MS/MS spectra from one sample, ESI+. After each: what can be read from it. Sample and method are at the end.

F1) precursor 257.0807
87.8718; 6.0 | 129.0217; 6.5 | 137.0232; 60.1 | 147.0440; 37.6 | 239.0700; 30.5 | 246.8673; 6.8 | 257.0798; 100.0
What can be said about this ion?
[M+H]+ of C15H12O4; a weak lead is isoliquiritigenin, O=C(C=Cc1ccc(O)cc1)c1ccc(O)cc1O or something close to it. (p = 0.64). Eluted at 14.7 min.
Peak assignments: 257.0798: C15H13O4+ (precursor); 239.0700: C15H11O3+ loss of H2O; 147.0440: C9H7O2+ loss of C6H6O2; 137.0232: C7H5O3+ loss of C8H8O
Ranked candidates for C15H12O4 [M+H]+: isoliquiritigenin, O=C(C=Cc1ccc(O)cc1)c1ccc(O)cc1O (19%); O=C1C(=C2C=CC(O)=CC2)COc2cc(O)ccc21 (9%); Liquiritigenin, O=C1CC(c2ccc(O)cc2)Oc2cc(O)ccc21 (8%); something else (64%)

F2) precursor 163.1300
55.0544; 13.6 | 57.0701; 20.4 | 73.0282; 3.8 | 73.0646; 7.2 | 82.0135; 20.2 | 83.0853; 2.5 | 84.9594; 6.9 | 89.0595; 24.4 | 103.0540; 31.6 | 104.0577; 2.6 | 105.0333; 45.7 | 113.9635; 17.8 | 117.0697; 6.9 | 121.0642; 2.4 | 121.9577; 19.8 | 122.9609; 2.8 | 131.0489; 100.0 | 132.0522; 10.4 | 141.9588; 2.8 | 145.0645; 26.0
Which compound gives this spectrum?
Small ions: 89.0595 C4H9O2+. Commonly read as 89.0595 (polyethylene glycol unit), though other structures fit. Formula: undetermined. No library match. Eluted at 14.8 min.

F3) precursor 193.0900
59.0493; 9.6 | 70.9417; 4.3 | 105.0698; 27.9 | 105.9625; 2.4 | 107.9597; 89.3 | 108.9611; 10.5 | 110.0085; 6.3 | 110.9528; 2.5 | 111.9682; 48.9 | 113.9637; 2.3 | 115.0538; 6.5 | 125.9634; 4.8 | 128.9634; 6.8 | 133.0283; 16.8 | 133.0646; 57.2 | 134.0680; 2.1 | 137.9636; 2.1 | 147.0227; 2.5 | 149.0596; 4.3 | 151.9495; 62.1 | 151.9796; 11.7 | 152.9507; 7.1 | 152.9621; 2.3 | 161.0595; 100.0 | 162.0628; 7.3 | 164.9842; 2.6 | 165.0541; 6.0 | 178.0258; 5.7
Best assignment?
Small ions: 59.0493 C3H7O+. Formula: undetermined. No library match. Eluted at 14.8 min.

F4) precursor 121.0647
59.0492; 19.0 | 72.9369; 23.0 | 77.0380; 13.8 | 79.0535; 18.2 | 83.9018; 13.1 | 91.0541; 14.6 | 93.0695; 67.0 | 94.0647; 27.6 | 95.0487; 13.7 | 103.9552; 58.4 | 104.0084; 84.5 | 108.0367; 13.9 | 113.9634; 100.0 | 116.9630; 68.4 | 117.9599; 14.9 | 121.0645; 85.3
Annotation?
Composition C8H9O+; not identified further. Much of the strong signal is not assigned to this ion. Eluted at 15.0 min.

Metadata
Listed for the study as a whole: Bacteria, Fungi
Instrument: Q Exactive Plus
Study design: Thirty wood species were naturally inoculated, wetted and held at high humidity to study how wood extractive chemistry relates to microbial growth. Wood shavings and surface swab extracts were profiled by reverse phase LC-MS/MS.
Method: reverse phase LC-MS/MS, Q Exactive Plus
Material: wood shavings extract
Extract: 50% methanol soak
Title: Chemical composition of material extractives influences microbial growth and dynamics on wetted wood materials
Keywords: metabolomics, built environment, wood
MassIVE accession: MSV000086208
